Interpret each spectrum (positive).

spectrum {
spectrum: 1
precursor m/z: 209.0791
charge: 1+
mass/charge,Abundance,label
107.0858,0.09,C8H11+
109.0650,0.28,C7H9O+
123.0807,0.09,
125.0600,0.08,C7H9O2+ loss of C2H5NaO2
149.0965,0.17,
151.0757,0.08,C9H11O2+ loss of H3NaO2
151.1122,0.10,
167.1069,0.11,
181.0499,0.13,
209.0790,1.00,C9H14NaO4+ (precursor)
}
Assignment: Ion C9H14NaO4+, likely [M+Na]+ of C9H14O4; structure open. Another ion of the same compound would help confirm this. Confidence 0.80. Observed at 2.3 min.

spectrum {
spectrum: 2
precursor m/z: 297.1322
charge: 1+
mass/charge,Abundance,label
95.0495,0.03,C6H7O+
95.0856,0.03,C7H11+
99.0444,0.04,C5H7O2+
107.0857,0.03,C8H11+
109.0649,0.04,C7H9O+
153.0914,0.03,C9H13O2+
223.0946,0.05,C10H16NaO4+ loss of C3H6O2
239.1260,0.11,C11H20NaO4+ loss of C2H2O2
279.1208,0.11,C13H20NaO5+ loss of H2O
297.1315,1.00,C13H22NaO6+ (precursor)
}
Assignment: Tentative composition C13H22NaO6+. Another ion of the same compound would help confirm this. Confidence 0.81. Observed at 2.4 min.

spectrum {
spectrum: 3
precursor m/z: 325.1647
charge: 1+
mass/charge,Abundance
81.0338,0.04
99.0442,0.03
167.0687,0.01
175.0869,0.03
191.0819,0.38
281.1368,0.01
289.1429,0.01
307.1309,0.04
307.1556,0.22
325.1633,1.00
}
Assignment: Reads as metal adduct ion. Confidence 0.65. Observed at 2.4 min.

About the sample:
Source given for the study: Homo sapiens
Mass spectrometer: Q Exactive
Preparation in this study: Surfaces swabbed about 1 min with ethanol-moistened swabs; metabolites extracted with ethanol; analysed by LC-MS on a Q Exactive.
Setting: house
Extract: ethanol
Material: surface swab
Title: Homechem LCMS data
Accession: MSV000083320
